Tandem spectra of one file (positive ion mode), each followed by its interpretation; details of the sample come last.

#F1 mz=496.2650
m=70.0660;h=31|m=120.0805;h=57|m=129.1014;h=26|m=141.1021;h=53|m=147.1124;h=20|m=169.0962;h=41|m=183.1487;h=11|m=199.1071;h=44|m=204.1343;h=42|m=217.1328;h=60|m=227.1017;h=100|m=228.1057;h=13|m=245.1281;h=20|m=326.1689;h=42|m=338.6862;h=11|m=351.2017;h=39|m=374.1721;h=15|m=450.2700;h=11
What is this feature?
Tentative formulas, best first: C24H38N3O8+, score 0.18. Low-mass fragments fit 147.1124 C6H15N2O2+, 120.0805 C8H10N+. Commonly read as 120.0805 (phenylalanine immonium), though other structures fit. Retention time: 4.1 min.

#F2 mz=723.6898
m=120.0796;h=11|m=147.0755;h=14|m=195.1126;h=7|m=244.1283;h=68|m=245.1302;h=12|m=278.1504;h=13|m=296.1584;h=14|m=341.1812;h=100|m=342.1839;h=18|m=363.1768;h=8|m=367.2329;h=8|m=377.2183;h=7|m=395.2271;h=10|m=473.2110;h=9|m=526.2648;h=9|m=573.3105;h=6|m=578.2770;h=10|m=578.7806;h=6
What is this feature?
Low-mass fragments fit 147.0755 C5H11N2O3+, 120.0796 C8H10N+. Retention time: 4.1 min.

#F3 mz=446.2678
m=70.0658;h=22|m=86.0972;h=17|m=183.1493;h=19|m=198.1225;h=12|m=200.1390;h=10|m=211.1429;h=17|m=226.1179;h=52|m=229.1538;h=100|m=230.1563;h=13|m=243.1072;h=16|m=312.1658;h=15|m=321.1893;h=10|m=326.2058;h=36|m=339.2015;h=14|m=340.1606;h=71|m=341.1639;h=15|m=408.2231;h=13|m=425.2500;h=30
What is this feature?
Low-mass fragments fit 86.0972 C5H12N+, 70.0658 C4H8N+. Commonly read as 86.0972 (leucine or isoleucine immonium), 70.0658 (proline immonium), though other structures fit. Retention time: 4.1 min.

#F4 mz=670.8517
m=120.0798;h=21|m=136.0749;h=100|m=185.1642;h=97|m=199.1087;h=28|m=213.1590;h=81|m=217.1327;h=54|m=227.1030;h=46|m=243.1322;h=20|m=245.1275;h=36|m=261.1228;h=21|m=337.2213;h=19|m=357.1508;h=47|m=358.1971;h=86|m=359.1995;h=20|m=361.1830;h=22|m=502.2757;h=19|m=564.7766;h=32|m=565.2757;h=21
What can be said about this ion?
Low-mass fragments fit 120.0798 C8H10N+. Commonly read as 120.0798 (phenylalanine immonium), though other structures fit. Retention time: 4.2 min.

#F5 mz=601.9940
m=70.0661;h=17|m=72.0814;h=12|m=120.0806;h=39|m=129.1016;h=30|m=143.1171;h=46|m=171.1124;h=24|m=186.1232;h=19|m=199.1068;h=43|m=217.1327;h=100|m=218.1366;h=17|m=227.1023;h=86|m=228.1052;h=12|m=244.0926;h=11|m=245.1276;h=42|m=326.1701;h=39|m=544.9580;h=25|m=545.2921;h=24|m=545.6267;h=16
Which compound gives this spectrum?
Low-mass fragments fit 120.0806 C8H10N+, 72.0814 C4H10N+. Commonly read as 120.0806 (phenylalanine immonium), though other structures fit. Retention time: 4.2 min.

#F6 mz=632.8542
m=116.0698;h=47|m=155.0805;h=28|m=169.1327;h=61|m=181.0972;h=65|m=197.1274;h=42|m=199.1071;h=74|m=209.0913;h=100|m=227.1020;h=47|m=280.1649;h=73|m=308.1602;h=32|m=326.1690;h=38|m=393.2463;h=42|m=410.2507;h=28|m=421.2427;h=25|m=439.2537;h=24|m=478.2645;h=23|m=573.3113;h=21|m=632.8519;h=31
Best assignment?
Low-mass fragments fit 116.0698 C5H10NO2+. Retention time: 4.2 min.

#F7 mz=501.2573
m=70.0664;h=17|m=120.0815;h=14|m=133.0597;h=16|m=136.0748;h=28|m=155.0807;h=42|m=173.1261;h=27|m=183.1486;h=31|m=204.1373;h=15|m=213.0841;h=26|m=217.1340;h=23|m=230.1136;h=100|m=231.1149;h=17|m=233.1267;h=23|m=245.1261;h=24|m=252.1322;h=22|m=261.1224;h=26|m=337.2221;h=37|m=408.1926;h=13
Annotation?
Low-mass fragments fit 120.0815 C8H10N+. Retention time: 4.2 min.

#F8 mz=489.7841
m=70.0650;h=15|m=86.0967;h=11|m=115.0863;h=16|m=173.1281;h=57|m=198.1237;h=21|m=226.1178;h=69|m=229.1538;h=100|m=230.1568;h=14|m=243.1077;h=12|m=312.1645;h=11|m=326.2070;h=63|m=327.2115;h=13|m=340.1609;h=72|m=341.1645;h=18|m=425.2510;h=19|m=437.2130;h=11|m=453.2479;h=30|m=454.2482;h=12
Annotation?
Low-mass fragments fit 115.0863 C5H11N2O+, 86.0967 C5H12N+, 70.0650 C4H8N+. Retention time: 4.3 min.

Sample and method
Source given for the study: food metagenome
Acquired on: maXis
Material: food and beverage
Extract: ethanol
Method: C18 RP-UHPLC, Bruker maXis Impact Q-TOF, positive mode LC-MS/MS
Dataset: Global Foodomics dataset 3500
Repository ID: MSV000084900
